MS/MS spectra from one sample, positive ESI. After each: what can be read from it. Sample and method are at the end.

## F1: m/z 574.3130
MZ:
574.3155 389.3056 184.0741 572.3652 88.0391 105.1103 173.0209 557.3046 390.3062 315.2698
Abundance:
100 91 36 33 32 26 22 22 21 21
Likely the lipid LPS 20:1 (C26H50NO9P, [M+Na]+). RT = 454 s.
Peak assignments: 574.3155: C26H50NNaO9P+ (precursor); 389.3056: C25H41O3+; 315.2698: C22H35O+; 88.0391: C3H6NO2+

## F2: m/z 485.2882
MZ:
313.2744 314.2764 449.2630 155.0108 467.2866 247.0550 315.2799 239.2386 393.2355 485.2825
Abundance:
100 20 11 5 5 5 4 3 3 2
Tentatively the lipid LPG 16:0 (C22H45O9P, [M+H]+). A better scan would help confirm this. RT = 455 s.
Peak assignments: 313.2744: C19H37O3+; 155.0108: C3H8O5P+

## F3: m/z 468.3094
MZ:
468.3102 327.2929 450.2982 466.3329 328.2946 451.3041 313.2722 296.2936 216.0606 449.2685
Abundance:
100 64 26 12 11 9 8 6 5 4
Ion formula C22H47NO7P+; adduct and structure open. A better scan would help confirm this. RT = 456 s

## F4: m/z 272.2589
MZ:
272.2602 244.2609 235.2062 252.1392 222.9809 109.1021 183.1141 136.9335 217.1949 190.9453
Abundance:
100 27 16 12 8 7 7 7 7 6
Ion formula C16H34NO2+; adduct and structure open. RT = 457 s

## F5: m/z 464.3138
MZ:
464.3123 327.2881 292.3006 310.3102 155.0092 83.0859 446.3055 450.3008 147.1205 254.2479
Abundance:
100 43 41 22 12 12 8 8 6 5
Best ion formula, uncertain: C23H47NO6P+. RT = 458 s.
Peak assignments: 464.3123: C23H47NO6P+ (precursor); 450.3008: C22H45NO6P+; 446.3055: C23H45NO5P+; 310.3102: C20H40NO+; 292.3006: C20H38N+; 254.2479: C16H32NO+; 83.0859: C6H11+

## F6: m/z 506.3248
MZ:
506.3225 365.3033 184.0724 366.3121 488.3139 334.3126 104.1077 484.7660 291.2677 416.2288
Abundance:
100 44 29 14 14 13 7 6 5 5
Best ion formula, uncertain: C25H49NO7P+. RT = 460 s

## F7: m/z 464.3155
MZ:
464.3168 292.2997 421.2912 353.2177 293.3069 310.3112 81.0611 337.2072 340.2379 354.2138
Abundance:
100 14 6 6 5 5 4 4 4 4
Ion formula C23H47NO6P+; adduct and structure open. A better scan would help confirm this. RT = 461 s

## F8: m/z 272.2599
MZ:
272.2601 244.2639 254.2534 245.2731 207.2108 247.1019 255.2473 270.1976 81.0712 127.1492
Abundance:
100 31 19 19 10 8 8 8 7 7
Best ion formula, uncertain: C16H34NO2+. RT = 461 s

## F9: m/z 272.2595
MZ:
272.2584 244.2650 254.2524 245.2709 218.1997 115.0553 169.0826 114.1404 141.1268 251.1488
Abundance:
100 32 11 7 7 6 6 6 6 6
Ion formula C16H34NO2+; adduct and structure open. RT = 462 s

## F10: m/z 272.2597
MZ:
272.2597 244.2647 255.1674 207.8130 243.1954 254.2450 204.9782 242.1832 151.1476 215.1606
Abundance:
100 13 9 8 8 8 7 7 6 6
Best ion formula, uncertain: C16H34NO2+. RT = 463 s

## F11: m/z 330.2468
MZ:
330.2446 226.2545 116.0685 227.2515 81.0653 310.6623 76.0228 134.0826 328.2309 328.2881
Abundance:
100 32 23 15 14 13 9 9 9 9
No confident match or formula. RT = 464 s

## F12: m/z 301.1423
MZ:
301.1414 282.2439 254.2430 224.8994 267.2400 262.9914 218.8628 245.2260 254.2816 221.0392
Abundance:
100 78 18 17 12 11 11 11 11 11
Best ion formula, uncertain: C16H22NaO4+. A better scan would help confirm this. Much of the strong signal is not assigned to this ion. RT = 467 s

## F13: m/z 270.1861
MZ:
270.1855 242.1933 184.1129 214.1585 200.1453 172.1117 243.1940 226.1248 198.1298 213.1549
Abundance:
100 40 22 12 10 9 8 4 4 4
Best ion formula, uncertain: C18H24NO+. A better scan would help confirm this. RT = 467 s

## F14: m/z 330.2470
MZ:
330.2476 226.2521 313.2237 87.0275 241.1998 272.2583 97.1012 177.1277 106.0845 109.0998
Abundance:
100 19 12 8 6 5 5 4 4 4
Best ion formula, uncertain: C18H36NO2S+. A better scan would help confirm this. RT = 467 s

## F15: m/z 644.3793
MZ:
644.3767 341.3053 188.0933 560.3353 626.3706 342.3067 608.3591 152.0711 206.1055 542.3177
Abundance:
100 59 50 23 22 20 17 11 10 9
C29H59NO12P+; most likely C29H58NO12P as [M+H]+. No structure assigned. Likely class: Glycerophospholipids. RT = 467 s.
Peak assignments: 644.3767: C29H59NO12P+ (precursor); 626.3706: C29H57NO11P+; 608.3591: C29H55NO10P+; 560.3353: C28H51NO8P+; 341.3053: C21H41O3+; 152.0711: C8H10NO2+
Ranked candidates for C29H58NO12P [M+H]+: CCCCCCCCCCCCCCCCCC(=O)OCC(O)COP(=O)(O)OCCNCC1(O)OCC(O)C(O)C1O (32%); CCCCCCCCCCCCCCCCCC(=O)OC(CO)COP(=O)(O)OCCNCC1(O)OCC(O)C(O)C1O (17%); not listed (51%)

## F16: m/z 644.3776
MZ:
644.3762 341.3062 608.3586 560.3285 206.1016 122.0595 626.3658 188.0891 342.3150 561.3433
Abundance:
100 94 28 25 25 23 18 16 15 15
Best ion formula, uncertain: C29H59NO12P+. RT = 468 s.
Peak assignments: 644.3762: C29H59NO12P+ (precursor); 626.3658: C29H57NO11P+; 608.3586: C29H55NO10P+; 342.3150: C24H40N+; 341.3062: C21H41O3+; 122.0595: C7H8NO+
Ranked candidates for C29H58NO12P [M+H]+: CCCCCCCCCCCCCCCCCC(=O)OCC(O)COP(=O)(O)OCCNCC1(O)OCC(O)C(O)C1O (23%); CCCCCCCCCCCCCCCCCC(=O)OC(CO)COP(=O)(O)OCCNCC1(O)OCC(O)C(O)C1O (18%); not listed (59%)

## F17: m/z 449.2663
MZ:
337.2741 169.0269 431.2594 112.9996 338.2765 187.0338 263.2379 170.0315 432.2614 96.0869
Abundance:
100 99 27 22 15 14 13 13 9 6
C22H42O7P+; most likely C22H41O7P as [M+H]+. No structure assigned. Likely class: Glycerophospholipids. A better scan would help confirm this. RT = 469 s.
Peak assignments: 337.2741: C21H37O3+; 263.2379: C18H31O+; 169.0269: C4H10O5P+; 112.9996: CH6O4P+
Ranked candidates for C22H41O7P [M+H]+: CCCCCC=CCC=CCCCCCCCC(=O)OCC(O)COP(=O)(O)OC (45%); CCCCCC=CCC=CCCCCCCCC(=O)OC(CO)COP(=O)(O)OC (in silico) (4%); not listed (51%)

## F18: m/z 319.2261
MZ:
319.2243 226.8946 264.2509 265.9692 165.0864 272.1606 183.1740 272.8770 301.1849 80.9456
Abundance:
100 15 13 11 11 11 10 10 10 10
Best ion formula, uncertain: C18H32NaO3+. Another ion of the same compound would help confirm this. RT = 470 s

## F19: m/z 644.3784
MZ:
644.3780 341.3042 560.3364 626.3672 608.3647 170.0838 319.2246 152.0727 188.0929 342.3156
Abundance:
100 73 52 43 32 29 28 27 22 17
C29H59NO12P+; most likely C29H58NO12P as [M+H]+. No structure assigned. Likely class: Glycerophospholipids. A better scan would help confirm this. RT = 470 s.
Peak assignments: 644.3780: C29H59NO12P+ (precursor); 626.3672: C29H57NO11P+; 560.3364: C28H51NO8P+; 342.3156: C24H40N+; 341.3042: C21H41O3+; 188.0929: C8H14NO4+
Ranked candidates for C29H58NO12P [M+H]+: CCCCCCCCCCCCCCCCCC(=O)OCC(O)COP(=O)(O)OCCNCC1(O)OCC(O)C(O)C1O (29%); CCCCCCCCCCCCCCCCCC(=O)OC(CO)COP(=O)(O)OCCNCC1(O)OCC(O)C(O)C1O (15%); not listed (56%)

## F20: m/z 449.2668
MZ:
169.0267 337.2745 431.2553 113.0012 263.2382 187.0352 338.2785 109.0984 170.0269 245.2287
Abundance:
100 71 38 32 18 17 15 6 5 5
[M+H]+ of C22H41O7P; a weak lead is CCCCCC=CCC=CCCCCCCCC(=O)OCC(O)COP(=O)(O)OC or something close to it. Likely class: Glycerophospholipids. RT = 472 s.
Peak assignments: 431.2553: C22H40O6P+; 337.2745: C21H37O3+; 263.2382: C18H31O+; 169.0267: C4H10O5P+
Ranked candidates for C22H41O7P [M+H]+: CCCCCC=CCC=CCCCCCCCC(=O)OCC(O)COP(=O)(O)OC (54%); CCCCCC=CCC=CCCCCCCCC(=O)OC(CO)COP(=O)(O)OC (in silico) (4%); not listed (42%)

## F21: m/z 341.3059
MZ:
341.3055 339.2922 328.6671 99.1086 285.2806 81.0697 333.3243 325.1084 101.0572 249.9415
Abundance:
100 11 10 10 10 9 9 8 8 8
Best ion formula, uncertain: C21H41O3+. RT = 473 s

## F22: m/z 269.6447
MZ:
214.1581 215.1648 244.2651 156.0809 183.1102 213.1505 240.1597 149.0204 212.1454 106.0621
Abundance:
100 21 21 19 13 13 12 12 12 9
No confident match or formula. RT = 475 s

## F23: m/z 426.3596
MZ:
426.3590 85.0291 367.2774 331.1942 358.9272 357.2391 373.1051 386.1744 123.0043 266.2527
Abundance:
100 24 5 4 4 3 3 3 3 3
Best ion formula, uncertain: C25H48NO4+. RT = 475 s

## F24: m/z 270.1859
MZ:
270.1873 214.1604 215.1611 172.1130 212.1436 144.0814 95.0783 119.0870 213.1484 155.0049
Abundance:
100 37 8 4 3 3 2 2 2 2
C18H24NO+; most likely C18H23NO as [M+H]+. No structure assigned. A better scan would help confirm this. RT = 476 s.
Peak assignments: 270.1873: C18H24NO+ (precursor); 214.1604: C15H20N+; 212.1436: C15H18N+; 172.1130: C12H14N+; 144.0814: C10H10N+

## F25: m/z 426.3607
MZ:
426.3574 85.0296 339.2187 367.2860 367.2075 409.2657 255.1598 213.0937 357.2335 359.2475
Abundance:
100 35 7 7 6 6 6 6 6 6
Best ion formula, uncertain: C25H48NO4+. A better scan would help confirm this. RT = 476 s

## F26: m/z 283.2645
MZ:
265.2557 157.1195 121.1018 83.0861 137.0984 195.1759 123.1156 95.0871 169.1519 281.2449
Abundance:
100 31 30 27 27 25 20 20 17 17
Best ion formula, uncertain: C18H35O2+. Much of the strong signal is not assigned to this ion. RT = 477 s

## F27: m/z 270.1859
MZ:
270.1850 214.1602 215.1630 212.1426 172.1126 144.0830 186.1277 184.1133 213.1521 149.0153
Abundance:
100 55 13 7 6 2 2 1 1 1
C18H24NO+; most likely C18H23NO as [M+H]+. No structure assigned. A better scan would help confirm this. RT = 478 s.
Peak assignments: 270.1850: C18H24NO+ (precursor); 214.1602: C15H20N+; 172.1126: C12H14N+

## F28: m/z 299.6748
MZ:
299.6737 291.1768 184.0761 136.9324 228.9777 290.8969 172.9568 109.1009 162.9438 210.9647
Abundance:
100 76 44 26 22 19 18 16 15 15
No annotation. RT = 490 s

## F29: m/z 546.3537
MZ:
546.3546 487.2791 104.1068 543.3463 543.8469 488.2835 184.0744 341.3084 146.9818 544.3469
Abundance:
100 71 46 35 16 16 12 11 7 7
Likely the lipid LPC 18:0 (C26H54NO7P, [M+Na]+). RT = 490 s.
Peak assignments: 546.3546: C26H54NNaO7P+ (precursor); 487.2791: C23H45NaO7P+; 341.3084: C24H39N+•; 146.9818: C2H5NaO4P+; 104.1068: C5H14NO+

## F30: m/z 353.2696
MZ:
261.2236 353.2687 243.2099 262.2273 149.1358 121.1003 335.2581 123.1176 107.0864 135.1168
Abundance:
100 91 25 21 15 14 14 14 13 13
Ion formula C21H37O4+; adduct and structure open. A better scan would help confirm this. RT = 493 s

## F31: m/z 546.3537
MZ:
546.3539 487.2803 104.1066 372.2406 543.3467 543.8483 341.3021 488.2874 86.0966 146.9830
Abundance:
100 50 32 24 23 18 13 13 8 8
Tentatively the lipid LPC 18:0 (C26H54NO7P, [M+Na]+). RT = 493 s.
Peak assignments: 546.3539: C26H54NNaO7P+ (precursor); 487.2803: C23H45NaO7P+; 146.9830: C2H5NaO4P+; 104.1066: C5H14NO+; 86.0966: C5H12N+

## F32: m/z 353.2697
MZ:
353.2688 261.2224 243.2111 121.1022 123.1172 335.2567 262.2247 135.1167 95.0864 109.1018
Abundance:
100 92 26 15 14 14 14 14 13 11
Tentatively the lipid MG 18:3 (C21H36O4, [M+H]+). RT = 494 s.
Peak assignments: 353.2688: C21H37O4+ (precursor); 261.2224: C18H29O+; 243.2111: C18H27+; 135.1167: C10H15+; 123.1172: C9H15+; 121.1022: C9H13+; 109.1018: C8H13+; 95.0864: C7H11+

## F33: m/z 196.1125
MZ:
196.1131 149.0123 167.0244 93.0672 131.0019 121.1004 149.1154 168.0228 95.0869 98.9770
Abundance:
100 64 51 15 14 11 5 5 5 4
Best ion formula, uncertain: C14H14N+. Possibly formed in the source. Much of the strong signal is not assigned to this ion. RT = 494 s

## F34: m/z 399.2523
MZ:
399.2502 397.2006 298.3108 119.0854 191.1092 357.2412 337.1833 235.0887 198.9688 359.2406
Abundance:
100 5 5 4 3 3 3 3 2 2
Losses from the precursor: C2H2O to 357.2412. By mass alone: 119.0854 C9H11+. RT = 494 s

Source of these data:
Source: Mus musculus
Instrument: maXis
Run details: treatment: Streptococcus with PIC; material: small intestine
Dataset: CalTech murine model autism study
Tags: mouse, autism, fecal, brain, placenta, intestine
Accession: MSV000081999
